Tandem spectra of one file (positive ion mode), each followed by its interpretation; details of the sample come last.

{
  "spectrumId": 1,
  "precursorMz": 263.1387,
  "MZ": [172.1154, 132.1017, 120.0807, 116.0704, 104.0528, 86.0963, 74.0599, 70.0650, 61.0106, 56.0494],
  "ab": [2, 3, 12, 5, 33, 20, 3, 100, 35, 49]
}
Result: Tentatively Prolylyphenylalanine, O=C(O)C(Cc1ccccc1)NC(=O)C1CCCN1 or a related isomer (C14H18N2O3, [M+H]+). Likely class: Carboxylic acids and derivatives. A better scan would help confirm this. (p = 0.63) The spectrum may be mixed. Retention 199 s. Collision energy 50.
Annotated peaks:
- m/z 56.0494 C3H6N+
- m/z 70.0650 C4H8N+ (loss of C10H11NO3)
- m/z 86.0963 C5H12N+ (loss of C9H7NO3)
- m/z 116.0704 C5H10NO2+ (loss of C9H9NO)
- m/z 120.0807 C8H10N+ (loss of C6H9NO3)
Chance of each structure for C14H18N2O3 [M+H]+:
- Prolylyphenylalanine, O=C(O)C(Cc1ccccc1)NC(=O)C1CCCN1 0.63
- none of these 0.37

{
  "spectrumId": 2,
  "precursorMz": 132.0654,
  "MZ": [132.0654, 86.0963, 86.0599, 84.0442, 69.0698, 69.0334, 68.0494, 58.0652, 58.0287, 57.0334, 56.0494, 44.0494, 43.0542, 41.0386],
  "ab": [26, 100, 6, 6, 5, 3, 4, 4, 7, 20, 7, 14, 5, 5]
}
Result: Composition C5H10NO3+; not identified further. Some main peaks are unassigned, so the spectrum may be mixed. The spectrum may be mixed. Retention 200 s. Collision energy 50.

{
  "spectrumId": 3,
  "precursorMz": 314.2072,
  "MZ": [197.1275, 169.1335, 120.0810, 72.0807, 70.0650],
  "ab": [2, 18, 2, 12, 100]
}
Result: Tentatively Pro-Val-Val, CC(C)C(NC(=O)C(NC(=O)C1CCCN1)C(C)C)C(=O)O or a related isomer (C15H27N3O4, [M+H]+). (p = 0.67). Retention 198 s. Collision energy 50.
Annotated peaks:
- m/z 70.0650 C4H8N+
- m/z 72.0807 C4H10N+
- m/z 169.1335 C9H17N2O+ (loss of C6H11NO3)
Chance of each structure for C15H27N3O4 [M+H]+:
- Pro-Val-Val, CC(C)C(NC(=O)C(NC(=O)C1CCCN1)C(C)C)C(=O)O 0.67
- none of these 0.33

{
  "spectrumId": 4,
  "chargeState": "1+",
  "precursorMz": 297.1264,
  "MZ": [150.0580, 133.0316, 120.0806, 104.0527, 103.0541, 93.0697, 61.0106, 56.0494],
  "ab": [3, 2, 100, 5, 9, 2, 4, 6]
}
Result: Likely H-Phe-Met-OH, CSCCC(NC(=O)C(N)Cc1ccccc1)C(=O)O or a close isomer (C14H20N2O3S, [M+H]+). Likely class: Carboxylic acids and derivatives. (p = 0.84). Retention 202 s. Collision energy 50.
Annotated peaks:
- m/z 56.0494 C3H6N+
- m/z 61.0106 C2H5S+
- m/z 103.0541 C8H7+ (loss of C6H14N2O3S)
- m/z 104.0527 C4H10NS+ (loss of C10H11NO3)
- m/z 120.0806 C8H10N+ (loss of C6H11NO3S)
Chance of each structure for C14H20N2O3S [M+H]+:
- H-Phe-Met-OH, CSCCC(NC(=O)C(N)Cc1ccccc1)C(=O)O 0.84
- none of these 0.16

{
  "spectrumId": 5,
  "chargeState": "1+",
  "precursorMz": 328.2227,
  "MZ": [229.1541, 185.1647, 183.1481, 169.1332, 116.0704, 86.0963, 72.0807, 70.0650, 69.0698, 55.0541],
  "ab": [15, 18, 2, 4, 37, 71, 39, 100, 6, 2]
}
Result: Tentatively Leu-Val-Pro, CC(C)CC(N)C(=O)NC(C(=O)N1CCCC1C(=O)O)C(C)C or a related isomer (C16H29N3O4, [M+H]+). Likely class: Carboxylic acids and derivatives. (p = 0.52). Retention 201 s. Collision energy 50.
Annotated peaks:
- m/z 69.0698 C5H9+
- m/z 70.0650 C4H8N+
- m/z 72.0807 C4H10N+
- m/z 86.0963 C5H12N+
- m/z 116.0704 C5H10NO2+
- m/z 185.1647 C10H21N2O+ (loss of C6H9NO3)
- m/z 229.1541 C11H21N2O3+ (loss of C5H9NO)
Chance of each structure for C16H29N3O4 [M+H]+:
- Ile-Val-Pro, CCC(C)C(N)C(=O)NC(C(=O)N1CCCC1C(=O)O)C(C)C 0.14
- Leu-Val-Pro, CC(C)CC(N)C(=O)NC(C(=O)N1CCCC1C(=O)O)C(C)C 0.06
- Val-Ile-Pro, CCC(C)C(NC(=O)C(N)C(C)C)C(=O)N1CCCC1C(=O)O 0.06
- none of these 0.74

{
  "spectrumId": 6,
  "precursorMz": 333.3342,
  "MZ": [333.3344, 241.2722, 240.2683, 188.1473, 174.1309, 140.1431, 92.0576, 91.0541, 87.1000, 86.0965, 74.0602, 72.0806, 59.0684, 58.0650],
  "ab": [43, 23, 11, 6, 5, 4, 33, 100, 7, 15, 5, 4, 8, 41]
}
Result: Likely Benzyl-dimethyl-tetradecylammonium, CCCCCCCCCCCCCC[N+](C)(C)Cc1ccccc1 or a close isomer (C23H42N, [M]+). Likely class: Benzene and substituted derivatives. What was isolated is the M+1 isotope of that ion. (p = 0.90). Retention 197 s. Collision energy 50.

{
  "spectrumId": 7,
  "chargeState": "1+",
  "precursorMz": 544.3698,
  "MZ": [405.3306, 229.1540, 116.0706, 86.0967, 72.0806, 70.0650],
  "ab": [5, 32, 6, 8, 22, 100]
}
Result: Low-mass fragments fit 116.0706 C5H10NO2+, 86.0967 C5H12N+, 72.0806 C4H10N+, 70.0650 C4H8N+. Often a marker: 70.0650 (proline immonium); isomers are possible. Retention 201 s. Collision energy 50.

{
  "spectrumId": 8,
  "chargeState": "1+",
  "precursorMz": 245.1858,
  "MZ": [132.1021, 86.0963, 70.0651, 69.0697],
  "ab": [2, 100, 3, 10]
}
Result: Tentatively H-Leu-Ile-OH, CCC(C)C(NC(=O)C(N)CC(C)C)C(=O)O or a related isomer (C12H24N2O3, [M+H]+). Likely class: Carboxylic acids and derivatives. (p = 0.58). Retention 198 s. Collision energy 50.
Annotated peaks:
- m/z 69.0697 C5H9+ (loss of C7H16N2O3)
- m/z 86.0963 C5H12N+ (loss of C7H13NO3)

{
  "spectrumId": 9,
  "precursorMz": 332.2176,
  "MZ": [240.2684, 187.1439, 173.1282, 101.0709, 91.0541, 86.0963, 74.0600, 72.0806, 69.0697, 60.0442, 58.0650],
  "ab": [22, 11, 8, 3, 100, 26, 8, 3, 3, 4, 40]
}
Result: Ion C15H30N3O5+, likely [M+H]+ of C15H29N3O5; structure open. A better scan would help confirm this. (p = 0.92). Retention 202 s. Collision energy 50.
Annotated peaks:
- m/z 58.0650 C3H8N+
- m/z 60.0442 C2H6NO+
- m/z 74.0600 C3H8NO+
- m/z 86.0963 C5H12N+
- m/z 91.0541 C7H7+
- m/z 173.1282 C8H17N2O2+ (loss of C7H13NO3)
- m/z 187.1439 C9H19N2O2+ (loss of C6H11NO3)
Chance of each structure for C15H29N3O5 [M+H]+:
- Ile-Thr-Val, CCC(C)C(N)C(=O)NC(C(=O)NC(C(=O)O)C(C)C)C(C)O 0.45
- Leu-Thr-Val, CC(C)CC(N)C(=O)NC(C(=O)NC(C(=O)O)C(C)C)C(C)O 0.07
- none of these 0.48

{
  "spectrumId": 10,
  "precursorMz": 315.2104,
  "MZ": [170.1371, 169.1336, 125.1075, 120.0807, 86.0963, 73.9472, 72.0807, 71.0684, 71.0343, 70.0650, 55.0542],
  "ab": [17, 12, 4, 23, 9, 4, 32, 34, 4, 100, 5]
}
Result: Tentatively Pro-Val-Val, CC(C)C(NC(=O)C(NC(=O)C1CCCN1)C(C)C)C(=O)O or a related isomer (C15H27N3O4, [M+H]+). What was isolated is the M+1 isotope of that ion. (p = 0.61). Retention 199 s. Collision energy 50.

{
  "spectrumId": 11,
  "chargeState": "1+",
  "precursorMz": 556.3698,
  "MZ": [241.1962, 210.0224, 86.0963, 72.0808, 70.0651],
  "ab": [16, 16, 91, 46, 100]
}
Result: Ion formula probably C27H50N5O7+. A better scan would help confirm this. (p = 0.70). Retention 199 s. Collision energy 50.
Annotated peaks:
- m/z 70.0651 C4H8N+
- m/z 72.0808 C4H10N+
- m/z 86.0963 C5H12N+

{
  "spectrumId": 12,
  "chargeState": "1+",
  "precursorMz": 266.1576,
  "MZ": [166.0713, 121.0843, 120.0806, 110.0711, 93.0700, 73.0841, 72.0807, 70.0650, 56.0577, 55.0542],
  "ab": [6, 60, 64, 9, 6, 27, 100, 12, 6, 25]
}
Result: Likely Valylphenylalanine, CC(C)C(N)C(=O)NC(Cc1ccccc1)C(=O)O or a close isomer (C14H20N2O3, [M+H]+). Likely class: Carboxylic acids and derivatives. What was isolated is the M+1 isotope of that ion. (p = 0.71). Retention 201 s. Collision energy 50.

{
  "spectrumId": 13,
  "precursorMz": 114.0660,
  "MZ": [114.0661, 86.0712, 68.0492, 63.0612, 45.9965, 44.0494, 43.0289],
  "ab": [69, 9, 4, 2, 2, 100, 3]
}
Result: [M+H]+ of C4H7N3O, probably Creatinine, CN1CC(=O)NC1=N. (p = 0.85). Retention 201 s. Collision energy 50.
Annotated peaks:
- m/z 44.0494 C2H6N+ (loss of C2H2N2O)
- m/z 86.0712 C3H8N3+ (loss of CO)
- m/z 114.0661 C4H8N3O+ precursor
Chance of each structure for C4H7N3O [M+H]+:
- Creatinine, CN1CC(=O)NC1=N 0.85
- none of these 0.15

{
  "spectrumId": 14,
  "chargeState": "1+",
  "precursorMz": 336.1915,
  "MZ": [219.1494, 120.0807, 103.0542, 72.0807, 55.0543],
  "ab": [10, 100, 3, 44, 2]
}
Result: Ion C17H26N3O4+, likely [M+H]+ of C17H25N3O4; structure open. (p = 1.00). Retention 199 s. Collision energy 50.
Annotated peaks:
- m/z 72.0807 C4H10N+
- m/z 120.0807 C8H10N+
- m/z 219.1494 C13H19N2O+ (loss of C4H7NO3)
Chance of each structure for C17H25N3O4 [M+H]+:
- Phe-Val-Ala, CC(NC(=O)C(NC(=O)C(N)Cc1ccccc1)C(C)C)C(=O)O 0.30
- Val-Phe-Ala, CC(NC(=O)C(Cc1ccccc1)NC(=O)C(N)C(C)C)C(=O)O 0.09
- Val-Ala-Phe, CC(NC(=O)C(N)C(C)C)C(=O)NC(Cc1ccccc1)C(=O)O 0.04
- none of these 0.57

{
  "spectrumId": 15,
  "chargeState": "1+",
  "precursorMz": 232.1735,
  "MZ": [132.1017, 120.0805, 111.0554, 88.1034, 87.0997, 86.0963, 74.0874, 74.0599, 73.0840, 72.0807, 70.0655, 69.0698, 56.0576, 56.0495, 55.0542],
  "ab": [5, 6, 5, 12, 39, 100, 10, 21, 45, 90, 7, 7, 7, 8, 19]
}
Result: Tentatively H-Ile-Val-OH, CCC(C)C(N)C(=O)NC(C(=O)O)C(C)C or a related isomer (C11H22N2O3, [M+H]+). Likely class: Carboxylic acids and derivatives. What was isolated is the M+1 isotope of that ion. (p = 0.66). Retention 197 s. Collision energy 50.

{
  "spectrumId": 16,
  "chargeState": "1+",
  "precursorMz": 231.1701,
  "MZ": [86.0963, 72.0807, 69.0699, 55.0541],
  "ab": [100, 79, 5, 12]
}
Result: Tentatively ValylIsoleucine, CCC(C)C(NC(=O)C(N)C(C)C)C(=O)O or a related isomer (C11H22N2O3, [M+H]+). Likely class: Carboxylic acids and derivatives. (p = 0.55). Retention 200 s. Collision energy 50.
Annotated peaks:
- m/z 55.0541 C4H7+ (loss of C7H16N2O3)
- m/z 69.0699 C5H9+ (loss of C6H14N2O3)
- m/z 72.0807 C4H10N+ (loss of C7H13NO3)
- m/z 86.0963 C5H12N+ (loss of C6H11NO3)

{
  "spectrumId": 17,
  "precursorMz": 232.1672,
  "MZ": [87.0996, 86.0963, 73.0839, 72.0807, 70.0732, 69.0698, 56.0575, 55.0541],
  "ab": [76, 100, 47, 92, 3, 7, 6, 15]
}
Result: Low-mass fragments fit 86.0963 C5H12N+, 72.0807 C4H10N+, 69.0698 C5H9+, 55.0541 C4H7+. Often a marker: 86.0963 (leucine or isoleucine immonium); isomers are possible. The spectrum may be mixed. Retention 202 s. Collision energy 50.

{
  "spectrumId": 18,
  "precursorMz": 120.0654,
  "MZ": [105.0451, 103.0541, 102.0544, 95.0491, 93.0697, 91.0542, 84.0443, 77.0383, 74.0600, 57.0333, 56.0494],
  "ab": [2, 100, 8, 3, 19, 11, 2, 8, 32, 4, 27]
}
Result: Composition C4H10NO3+; not identified further. Retention 199 s. Collision energy 50.

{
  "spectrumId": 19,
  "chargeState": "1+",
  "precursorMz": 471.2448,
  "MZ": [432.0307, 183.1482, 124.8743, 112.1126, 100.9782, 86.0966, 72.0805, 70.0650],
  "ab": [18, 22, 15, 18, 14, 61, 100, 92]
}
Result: Ion C21H35N4O8+, likely [M+H]+ of C21H34N4O8; structure open. A better scan would help confirm this. (p = 0.84). Retention 198 s. Collision energy 50.
Annotated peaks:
- m/z 70.0650 C4H8N+
- m/z 72.0805 C4H10N+
- m/z 86.0966 C5H12N+
- m/z 112.1126 C7H14N+
- m/z 183.1482 C10H19N2O+
Chance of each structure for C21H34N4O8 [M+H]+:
- CCC(C)C(NC(=O)C1CCC(=O)N1)C(=O)NC(C(=O)NC(CCC(=O)O)C(=O)O)C(C)C (in silico) 0.12
- none of these 0.88

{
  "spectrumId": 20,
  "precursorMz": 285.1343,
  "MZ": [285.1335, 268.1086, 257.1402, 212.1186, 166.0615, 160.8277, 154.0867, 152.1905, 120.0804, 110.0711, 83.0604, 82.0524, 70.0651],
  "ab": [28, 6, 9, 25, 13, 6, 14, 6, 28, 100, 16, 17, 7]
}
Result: Likely CYCLO(-HIS-PHE), O=C1NC(Cc2cnc[nH]2)C(=O)NC1Cc1ccccc1 or a close isomer (C15H16N4O2, [M+H]+). Likely class: Carboxylic acids and derivatives. (p = 0.70). Retention 197 s. Collision energy 50.
Annotated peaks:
- m/z 70.0651 C4H8N+
- m/z 83.0604 C4H7N2+
- m/z 110.0711 C5H8N3+ (loss of C10H9NO2)
- m/z 120.0804 C8H10N+ (loss of C7H7N3O2)
- m/z 154.0867 C8H12NO2+ (loss of C7H5N3)
- m/z 166.0615 C7H8N3O2+ (loss of C8H9N)
- m/z 212.1186 C13H14N3+ (loss of C2H3NO2)
- m/z 257.1402 C14H17N4O+ (loss of CO)
- m/z 268.1086 C15H14N3O2+ (loss of NH3)
- m/z 285.1335 C15H17N4O2+ precursor
Chance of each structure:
- CYCLO(-HIS-PHE), O=C1NC(Cc2cnc[nH]2)C(=O)NC1Cc1ccccc1 as [M+H]+ 0.70
- Phe-his, NC(Cc1ccccc1)C(=O)NC(Cc1cnc[nH]1)C(=O)O as [M+H-H2O]+ 0.09
- none of these 0.21

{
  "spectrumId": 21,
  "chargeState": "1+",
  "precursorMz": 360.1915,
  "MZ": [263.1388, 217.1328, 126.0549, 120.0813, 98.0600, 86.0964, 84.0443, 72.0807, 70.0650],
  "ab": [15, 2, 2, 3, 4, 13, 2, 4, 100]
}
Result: Likely Pro-Pro-Phe, O=C(O)C(Cc1ccccc1)NC(=O)C1CCCN1C(=O)C1CCCN1 or a close isomer (C19H25N3O4, [M+H]+). Likely class: Polypeptides. (p = 0.73). Retention 200 s. Collision energy 50.
Annotated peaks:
- m/z 70.0650 C4H8N+
- m/z 86.0964 C5H12N+
- m/z 98.0600 C5H8NO+
- m/z 263.1388 C14H19N2O3+ (loss of C5H7NO)
Chance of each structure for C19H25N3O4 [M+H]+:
- Pro-Pro-Phe, O=C(O)C(Cc1ccccc1)NC(=O)C1CCCN1C(=O)C1CCCN1 0.73
- none of these 0.27

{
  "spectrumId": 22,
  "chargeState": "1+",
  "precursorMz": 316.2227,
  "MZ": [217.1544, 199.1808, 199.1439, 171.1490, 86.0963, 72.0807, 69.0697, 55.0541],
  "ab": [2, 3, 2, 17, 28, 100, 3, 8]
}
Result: Likely CC(C)C(N)C(=O)NC(C(=O)NC(C(=O)O)C(C)C)C(C)C or a close isomer (C15H29N3O4, [M+H]+). Likely class: Polypeptides. (p = 0.77). Retention 200 s. Collision energy 50.
Annotated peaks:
- m/z 55.0541 C4H7+
- m/z 72.0807 C4H10N+
- m/z 86.0963 C5H12N+
- m/z 171.1490 C9H19N2O+ (loss of C6H11NO3)
Chance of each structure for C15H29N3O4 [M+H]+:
- CC(C)C(N)C(=O)NC(C(=O)NC(C(=O)O)C(C)C)C(C)C 0.77
- none of these 0.23

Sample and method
Sample origin: Escherichia coli
Mass spectrometer: Thermo Orbitrap Exploris 240
Sample metadata: time: 2 h; material: culture supernatant; strain: clinical isolate; treatment: untreated growth control
Title: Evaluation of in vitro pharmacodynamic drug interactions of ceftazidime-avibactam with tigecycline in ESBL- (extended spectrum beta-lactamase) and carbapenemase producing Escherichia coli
